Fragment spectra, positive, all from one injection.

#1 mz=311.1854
209.117 100 C12H17O3+
237.112 51
57.071 20 C4H9+
153.055 15 C8H9O3+
111.044 7 C6H7O2+
191.106 7 C12H15O2+
255.123 5
181.050 5 C9H9O4+
181.122 5 C11H17O2+
209.140 4
125.060 3
-> Ion C17H27O5+, likely [M+H]+ of C17H26O5; structure open. Retention time: 514 s.

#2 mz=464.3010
74.097 100
217.191 29
57.071 10 C4H9+
303.325 9
384.296 5
145.087 4 C7H13O3+
-> Tentative composition C26H42NO6+. A better scan would help confirm this. Retention time: 516 s.

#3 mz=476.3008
74.097 100
57.071 14 C4H9+
303.349 7
303.313 6
89.060 5
274.255 4
337.962 4
112.004 4
376.762 4
-> Tentative composition C27H42NO6+. A better scan would help confirm this. Retention time: 518 s.

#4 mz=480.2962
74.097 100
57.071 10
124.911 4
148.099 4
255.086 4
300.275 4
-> Small ions: 74.097 C4H12N+, 57.071 C4H9+. Ranked ion formulas (unconfirmed): C26H42NO7+ (63% of fragment height). Retention time: 519 s.

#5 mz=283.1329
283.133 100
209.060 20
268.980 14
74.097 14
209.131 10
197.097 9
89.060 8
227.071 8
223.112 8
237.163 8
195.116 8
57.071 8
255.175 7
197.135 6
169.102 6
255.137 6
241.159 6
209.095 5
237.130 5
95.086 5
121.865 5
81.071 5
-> The ion is C18H19O3+. A better scan would help confirm this. Retention time: 520 s.

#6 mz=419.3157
71.086 100 C5H11+
149.023 86 C8H5O3+
57.071 60 C4H9+
85.101 51 C6H13+
74.097 35
224.266 10
69.034 7 C4H5O+
171.117 7 C13H15+
281.695 7
149.840 6
195.957 6
213.149 6 C12H21O3+
105.070 6 C8H9+
130.962 5
-> Ion C26H43O4+, likely [M+H]+ of C26H42O4; structure open. Likely class: Benzene and substituted derivatives. Retention time: 521 s.
Possible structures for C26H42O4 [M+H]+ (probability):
- Diisononyl phthalate, CC(C)CCCCCCOC(=O)c1ccccc1C(=O)OCCCCCCC(C)C: 0.30
- Bis(3,5,5-trimethylhexyl) phthalate, CC(CCOC(=O)c1ccccc1C(=O)OCCC(C)CC(C)(C)C)CC(C)(C)C: 0.05
- bis(2,4-dimethylheptyl) benzene-1,2-dicarboxylate, CCCC(C)CC(C)COC(=O)c1ccccc1C(=O)OCC(C)CC(C)CCC: 0.03
- something else: 0.62

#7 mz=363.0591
234.975 100 C11H8BrO+
69.034 15 C4H5O+
220.826 14
109.065 13 C7H9O+
247.012 13 C13H12Br+
156.094 12 C12H12+•
83.050 12 C5H7O+
303.038 12 C16H16BrO+ loss of C2H4O2
345.046 11
209.096 11 C15H13O+
184.089 9
275.042 9
220.124 9
317.054 8 C17H18BrO+ loss of CH2O2
57.070 8 C4H9+
224.120 8
206.110 8
232.996 8
206.980 8 C10H8Br+
74.097 8
220.997 7 C11H10Br+
95.086 7 C7H11+
-> Ion C18H20BrO3+, likely [M+H]+ of C18H19BrO3; structure open. Retention time: 522 s.

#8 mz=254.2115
98.985 100
95.086 96 C7H11+
109.102 61 C8H13+
81.071 59 C6H9+
67.055 40 C5H7+
121.101 26 C9H13+
135.117 21 C10H15+
93.070 18 C7H9+
107.086 15 C8H11+
69.071 13 C5H9+
237.185 13
83.086 12 C6H11+
123.117 12 C9H15+
79.055 11 C6H7+
97.102 10 C7H13+
201.164 9 C15H21+ loss of 2 H2O + NH3
57.034 8 C3H5O+
80.948 7
71.883 7
134.042 6
254.212 6 C15H28NO2+ precursor
69.083 6
-> The ion is C15H28NO2+. Retention time: 522 s.

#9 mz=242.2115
242.212 100 C14H28NO2+ precursor
95.086 44 C7H11+
81.070 38 C6H9+
71.050 35 C4H7O+
210.185 34 C13H24NO+ loss of CH4O
109.102 26 C8H13+
83.086 24 C6H11+
67.055 23 C5H7+
69.071 21 C5H9+
55.055 19 C4H7+
175.148 18 C13H19+ loss of CH9NO2
93.070 17 C7H9+
133.101 12 C10H13+
119.086 12 C9H11+
225.186 9 C14H25O2+ loss of NH3
193.159 9 C13H21O+ loss of CH7NO
107.086 8 C8H11+
91.055 7 C7H7+
97.065 7 C6H9O+
79.055 6 C6H7+
97.102 6 C7H13+
105.071 6 C8H9+
-> Tentatively methyl (Z)-13-aminotridec-8-enoate, COC(=O)CCCCCCC=CCCCCN or a related isomer (C14H27NO2, [M+H]+). Retention time: 523 s.
Possible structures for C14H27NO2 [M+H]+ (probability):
- methyl (Z)-13-aminotridec-8-enoate, COC(=O)CCCCCCC=CCCCCN: 0.52
- something else: 0.48

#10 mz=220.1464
220.146 100 C11H23ClNO+ precursor
83.086 87 C6H11+
69.071 81 C5H9+
149.133 50
100.076 28 C5H10NO+
57.071 27 C4H9+
55.055 27 C4H7+
167.143 25
97.065 21 C6H9O+
184.170 20 C11H22NO+ loss of HCl
111.081 20 C7H11O+
114.092 19 C6H12NO+
93.070 19 C7H9+
107.086 18 C8H11+
81.070 18 C6H9+
86.061 16 C4H8NO+
97.102 15 C7H13+
95.086 13 C7H11+
121.101 13
109.102 13 C8H13+
71.086 13 C5H11+
125.133 10 C9H17+ loss of C2H6ClNO
-> Tentatively 11-chloroundecanamide, NC(=O)CCCCCCCCCCCl or a related isomer (C11H22ClNO, [M+H]+). A better scan would help confirm this. Retention time: 524 s.
Possible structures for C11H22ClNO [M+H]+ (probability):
- 11-chloroundecanamide, NC(=O)CCCCCCCCCCCl: 0.51
- something else: 0.49

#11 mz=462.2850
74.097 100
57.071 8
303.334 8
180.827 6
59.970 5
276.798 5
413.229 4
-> Small ions: 74.097 C4H12N+. Ranked ion formulas (unconfirmed): C26H40NO6+ (40% of fragment height). Retention time: 525 s.

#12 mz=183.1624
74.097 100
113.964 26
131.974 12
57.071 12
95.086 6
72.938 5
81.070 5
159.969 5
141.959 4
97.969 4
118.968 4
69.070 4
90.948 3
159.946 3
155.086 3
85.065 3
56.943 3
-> Small ions: 74.097 C4H12N+. Retention time: 526 s.

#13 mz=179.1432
179.143 100 C12H19O+ precursor
109.065 22 C7H9O+ loss of C5H10
155.933 21
95.086 11 C7H11+ loss of C5H8O
137.924 10
81.071 10 C6H9+ loss of C6H10O
128.950 9
105.070 8 C8H9+ loss of C4H10O
146.961 8
119.086 8 C9H11+ loss of C3H8O
123.080 6 C8H11O+ loss of C4H8
164.083 6
133.101 6 C10H13+ loss of C2H6O
96.897 5
69.071 5 C5H9+
137.097 4 C9H13O+ loss of C3H6
109.102 4 C8H13+ loss of C4H6O
55.935 4
155.975 4
121.102 4 C9H13+ loss of C3H6O
161.133 4 C12H17+ loss of H2O
135.117 4 C10H15+ loss of C2H4O
-> Ion C12H19O+, likely [M+H]+ of C12H18O; structure open. Retention time: 527 s.

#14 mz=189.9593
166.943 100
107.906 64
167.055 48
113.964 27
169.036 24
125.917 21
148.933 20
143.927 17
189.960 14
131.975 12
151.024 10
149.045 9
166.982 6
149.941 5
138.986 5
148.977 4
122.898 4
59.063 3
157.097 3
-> Likely inorganic or metal-containing ion. Retention time: 531 s.

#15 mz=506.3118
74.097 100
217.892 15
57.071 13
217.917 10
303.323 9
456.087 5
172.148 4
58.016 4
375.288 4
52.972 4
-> Small ions: 74.097 C4H12N+, 57.071 C4H9+. Retention time: 531 s.

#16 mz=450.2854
74.097 100 C4H12N+
217.216 19 C13H29O2+
217.242 14
57.071 10 C4H9+
303.317 7
237.090 5
112.063 5
-> Tentative composition C25H40NO6+. A better scan would help confirm this. Retention time: 531 s.

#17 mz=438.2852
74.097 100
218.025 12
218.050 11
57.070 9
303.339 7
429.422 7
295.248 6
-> Small ions: 74.097 C4H12N+, 57.070 C4H9+. Ranked ion formulas (unconfirmed): C24H40NO6+ (60% of fragment height). Retention time: 533 s.

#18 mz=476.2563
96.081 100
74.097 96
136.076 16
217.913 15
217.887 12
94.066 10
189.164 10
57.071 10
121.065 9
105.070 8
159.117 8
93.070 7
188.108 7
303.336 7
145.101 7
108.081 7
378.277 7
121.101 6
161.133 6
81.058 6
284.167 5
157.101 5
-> Small ions: 161.133 C12H17+, 159.117 C12H15+, 145.101 C11H13+, 136.076 C8H10NO+, 121.101 C9H13+, 121.065 C8H9O+, 108.081 C7H10N+, 105.070 C8H9+, 96.081 C6H10N+, 94.066 C6H8N+, 93.070 C7H9+, 74.097 C4H12N+, 57.071 C4H9+. Commonly read as 136.076 (tyrosine immonium), though other structures fit. Ranked ion formulas (unconfirmed): C26H39NO5P+ (82% of fragment height). Retention time: 538 s.

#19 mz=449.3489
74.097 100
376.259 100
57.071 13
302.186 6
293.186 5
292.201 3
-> Small ions: 74.097 C4H12N+, 57.071 C4H9+. Retention time: 538 s.

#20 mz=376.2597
376.260 100 C21H34N3O3+ precursor
57.071 21 C4H9+ (*C(C)(C)C)
302.187 20 C17H24N3O2+ loss of C4H10O
74.097 11 C4H12N+
209.128 10 C11H17N2O2+
293.186 10 C16H25N2O3+ loss of C5H9N
292.202 9 C16H26N3O2+ (*Nc1cc(NC(=O)C(C)(C)C)cc(NC(=O)C(C)(C)C)c1)
275.175 6
218.129 5 C12H16N3O+
210.113 2 C11H16NO3+
358.249 2
126.055 2 C6H8NO2+
219.111 2
223.956 1
195.057 1
125.071 1 C6H9N2O+
-> Likely CC(C)(C)C(=O)Nc1cc(NC(=O)C(C)(C)C)cc(NC(=O)C(C)(C)C)c1 (C21H33N3O3, [M+H]+). Likely class: Benzene and substituted derivatives. Retention time: 538 s.
Possible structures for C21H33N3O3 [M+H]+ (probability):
- CC(C)(C)C(=O)Nc1cc(NC(=O)C(C)(C)C)cc(NC(=O)C(C)(C)C)c1: 0.74
- something else: 0.26

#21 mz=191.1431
191.143 100 C13H19O+ precursor
167.977 62
139.982 43
163.112 35 C11H15O+ loss of C2H4
116.966 28
161.133 25 C12H17+ loss of CH2O
57.071 20 C4H9+
145.101 15 C11H13+ loss of C2H6O
107.086 15 C8H11+ loss of C5H8O
121.101 14 C9H13+ loss of C4H6O
173.096 14
135.117 13 C10H15+ loss of C3H4O
154.969 11
119.086 11 C9H11+ loss of C4H8O
135.081 10 C9H11O+ loss of C4H8
149.096 9 C10H13O+ loss of C3H6
168.941 9
93.070 8 C7H9+ loss of C6H10O
131.086 8 C10H11+ loss of C3H8O
121.064 8 C8H9O+ loss of C5H10
81.070 7 C6H9+
80.945 7
-> Tentative composition C13H19O+. Retention time: 542 s.

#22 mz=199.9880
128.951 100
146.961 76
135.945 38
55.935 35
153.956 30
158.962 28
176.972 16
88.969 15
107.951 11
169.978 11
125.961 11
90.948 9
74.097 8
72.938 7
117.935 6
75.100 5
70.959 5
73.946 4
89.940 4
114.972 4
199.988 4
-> Likely inorganic or metal-containing ion. Retention time: 543 s.

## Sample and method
Source given for the study: environmental samples
MS platform: Q Exactive HF
Study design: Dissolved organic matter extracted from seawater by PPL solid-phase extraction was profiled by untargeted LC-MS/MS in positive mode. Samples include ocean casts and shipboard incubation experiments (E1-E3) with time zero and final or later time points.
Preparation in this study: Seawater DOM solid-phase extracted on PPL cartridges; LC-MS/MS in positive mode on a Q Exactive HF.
Sample metadata: extract: PPL solid-phase extraction; method: LC-MS/MS positive mode, Q Exactive HF; material: seawater dissolved organic matter; setting: incubation experiment E2
Study: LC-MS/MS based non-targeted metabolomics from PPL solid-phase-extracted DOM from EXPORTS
